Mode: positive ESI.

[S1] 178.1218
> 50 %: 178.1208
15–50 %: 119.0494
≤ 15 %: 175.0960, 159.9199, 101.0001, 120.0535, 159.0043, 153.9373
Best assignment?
Ion formula probably C11H16NO+. A better scan would help confirm this. It comes off at 7.2 min.

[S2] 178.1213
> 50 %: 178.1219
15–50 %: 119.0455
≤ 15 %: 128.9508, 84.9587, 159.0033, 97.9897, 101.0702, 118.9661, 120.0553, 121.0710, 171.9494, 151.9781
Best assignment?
Ion formula C11H16NO+; adduct and structure open. A better scan would help confirm this. It comes off at 7.2 min.

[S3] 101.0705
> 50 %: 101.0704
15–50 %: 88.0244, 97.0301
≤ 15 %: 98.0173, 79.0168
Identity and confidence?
Ion C4H9N2O+, likely [M+H]+ of C4H8N2O; structure open. It comes off at 7.8 min.

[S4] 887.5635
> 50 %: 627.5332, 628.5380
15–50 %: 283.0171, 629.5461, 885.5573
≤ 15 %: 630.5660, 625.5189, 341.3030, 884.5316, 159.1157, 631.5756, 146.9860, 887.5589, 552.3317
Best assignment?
Likely the lipid PI 38:4 (C47H83O13P, [M+H]+). It comes off at 7.9 min.
Peaks:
- m/z 629.5461 C41H73O4+
- m/z 627.5332 C41H71O4+
- m/z 341.3030 C21H41O3+
- m/z 283.0171 C15H8O4P+
- m/z 159.1157 C12H15+

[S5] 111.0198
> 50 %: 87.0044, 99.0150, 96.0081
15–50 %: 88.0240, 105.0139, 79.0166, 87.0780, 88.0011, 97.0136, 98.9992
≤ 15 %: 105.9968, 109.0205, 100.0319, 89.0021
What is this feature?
Ion formula probably C2H8O3P+. A better scan would help confirm this. Some main peaks are unassigned, so the spectrum may be mixed. It comes off at 7.0 min.

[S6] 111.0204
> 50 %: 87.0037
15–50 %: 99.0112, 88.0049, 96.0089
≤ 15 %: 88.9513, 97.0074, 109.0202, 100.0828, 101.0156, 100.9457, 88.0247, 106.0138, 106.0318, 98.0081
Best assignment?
Ion formula probably C2H8O3P+. A better scan would help confirm this. Some main peaks are unassigned, so the spectrum may be mixed. It comes off at 7.0 min.

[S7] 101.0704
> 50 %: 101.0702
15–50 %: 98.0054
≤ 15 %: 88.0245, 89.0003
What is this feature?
Ion formula probably C4H9N2O+. A better scan would help confirm this. It comes off at 7.8 min.

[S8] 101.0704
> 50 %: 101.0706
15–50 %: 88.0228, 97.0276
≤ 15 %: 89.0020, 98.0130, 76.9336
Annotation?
Ion formula probably C4H9N2O+. A better scan would help confirm this. It comes off at 7.7 min.

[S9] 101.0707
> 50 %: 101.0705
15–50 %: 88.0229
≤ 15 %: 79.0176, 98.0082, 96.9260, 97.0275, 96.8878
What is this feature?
Ion formula probably C4H9N2O+. It comes off at 6.9 min.

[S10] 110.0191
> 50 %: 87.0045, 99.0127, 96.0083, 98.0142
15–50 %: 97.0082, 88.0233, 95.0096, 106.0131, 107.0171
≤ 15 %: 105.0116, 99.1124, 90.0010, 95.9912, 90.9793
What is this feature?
Likely magnesium adduct ion: MgC2H7O2Na+. A better scan would help confirm this. It comes off at 6.8 min.

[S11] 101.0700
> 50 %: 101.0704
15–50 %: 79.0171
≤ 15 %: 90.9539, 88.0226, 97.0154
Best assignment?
Ion formula probably C4H9N2O+. A better scan would help confirm this. It comes off at 7.7 min.

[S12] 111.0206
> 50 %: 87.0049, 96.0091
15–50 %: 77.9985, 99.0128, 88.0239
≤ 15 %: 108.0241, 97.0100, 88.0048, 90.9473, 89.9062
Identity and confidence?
Ion formula probably C2H8O3P+. A better scan would help confirm this. Some main peaks are unassigned, so the spectrum may be mixed. It comes off at 6.9 min.

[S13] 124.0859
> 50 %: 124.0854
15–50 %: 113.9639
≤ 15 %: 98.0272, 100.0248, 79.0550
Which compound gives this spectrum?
Ion formula C6H10N3+; adduct and structure open. A better scan would help confirm this. It comes off at 6.9 min.

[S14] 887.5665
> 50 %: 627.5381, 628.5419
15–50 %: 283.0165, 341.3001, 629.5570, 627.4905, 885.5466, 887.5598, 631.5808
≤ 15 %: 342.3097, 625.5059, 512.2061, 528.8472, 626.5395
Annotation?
Likely the lipid PI 38:4 (C47H83O13P, [M+H]+). It comes off at 7.7 min.
Peaks:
- m/z 887.5598 C47H84O13P+ (precursor)
- m/z 629.5570 C38H78O4P+
- m/z 627.5381 C41H71O4+
- m/z 283.0165 C15H8O4P+

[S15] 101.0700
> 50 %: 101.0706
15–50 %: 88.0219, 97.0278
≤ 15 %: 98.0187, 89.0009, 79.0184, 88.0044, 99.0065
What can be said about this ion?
Ion formula probably C4H9N2O+. A better scan would help confirm this. It comes off at 7.9 min.

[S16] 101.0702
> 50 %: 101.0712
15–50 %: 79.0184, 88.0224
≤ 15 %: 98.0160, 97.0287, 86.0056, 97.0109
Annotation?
Ion C4H9N2O+, likely [M+H]+ of C4H8N2O; structure open. It comes off at 7.0 min.

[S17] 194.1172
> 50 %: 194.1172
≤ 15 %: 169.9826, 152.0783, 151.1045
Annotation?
Ion formula probably C11H16NO2+. It comes off at 7.8 min.

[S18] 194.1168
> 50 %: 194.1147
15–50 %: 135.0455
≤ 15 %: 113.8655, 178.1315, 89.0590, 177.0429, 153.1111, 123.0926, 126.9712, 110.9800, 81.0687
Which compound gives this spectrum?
No formula scored well. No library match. It comes off at 7.8 min.

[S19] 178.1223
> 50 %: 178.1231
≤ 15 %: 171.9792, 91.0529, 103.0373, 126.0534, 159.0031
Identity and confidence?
Ion formula probably C11H16NO+. It comes off at 7.2 min.

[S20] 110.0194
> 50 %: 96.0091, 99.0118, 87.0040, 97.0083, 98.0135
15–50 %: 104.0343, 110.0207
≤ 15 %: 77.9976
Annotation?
Likely magnesium adduct ion: MgC2H7O2Na+. A better scan would help confirm this. It comes off at 7.1 min.

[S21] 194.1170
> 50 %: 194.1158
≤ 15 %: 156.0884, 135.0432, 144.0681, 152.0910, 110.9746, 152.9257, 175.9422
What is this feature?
Ion formula probably C11H16NO2+. A better scan would help confirm this. It comes off at 7.8 min.

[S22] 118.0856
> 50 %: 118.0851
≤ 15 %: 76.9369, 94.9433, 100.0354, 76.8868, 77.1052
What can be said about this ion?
Ion formula probably C5H12NO2+. A better scan would help confirm this. It comes off at 7.8 min.

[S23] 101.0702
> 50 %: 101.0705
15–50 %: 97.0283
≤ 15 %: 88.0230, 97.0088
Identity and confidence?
Ion C4H9N2O+, likely [M+H]+ of C4H8N2O; structure open. It comes off at 7.1 min.

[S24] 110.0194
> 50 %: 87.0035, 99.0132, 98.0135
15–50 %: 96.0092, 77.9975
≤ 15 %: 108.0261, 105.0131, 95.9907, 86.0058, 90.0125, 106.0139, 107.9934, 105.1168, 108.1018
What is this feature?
Likely magnesium adduct ion: MgC2H7O2Na+. It comes off at 6.8 min.

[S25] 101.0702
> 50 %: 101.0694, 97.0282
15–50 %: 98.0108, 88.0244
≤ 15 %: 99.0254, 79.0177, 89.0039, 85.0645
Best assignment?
Ion formula probably C4H9N2O+. A better scan would help confirm this. Some main peaks are unassigned, so the spectrum may be mixed. It comes off at 7.3 min.

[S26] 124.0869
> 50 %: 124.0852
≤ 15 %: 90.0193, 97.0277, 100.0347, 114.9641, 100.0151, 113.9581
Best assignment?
Ion formula probably C6H10N3+. It comes off at 7.4 min.

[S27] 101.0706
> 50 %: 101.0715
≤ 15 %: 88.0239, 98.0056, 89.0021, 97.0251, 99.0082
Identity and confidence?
Ion C4H9N2O+, likely [M+H]+ of C4H8N2O; structure open. It comes off at 7.7 min.

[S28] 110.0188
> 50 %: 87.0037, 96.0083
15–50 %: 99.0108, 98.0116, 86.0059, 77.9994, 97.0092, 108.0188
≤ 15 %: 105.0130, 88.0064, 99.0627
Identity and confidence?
Likely magnesium adduct ion: MgC2H7O2Na+. It comes off at 6.8 min.

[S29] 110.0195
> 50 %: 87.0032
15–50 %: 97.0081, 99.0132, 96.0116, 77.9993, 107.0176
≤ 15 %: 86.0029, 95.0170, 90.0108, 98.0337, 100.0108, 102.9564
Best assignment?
Likely magnesium adduct ion: MgC2H7O2Na+. It comes off at 7.0 min.

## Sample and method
MS platform: maXis
Sample: run type: blank
Data set: CalTech murine model autism study
MassIVE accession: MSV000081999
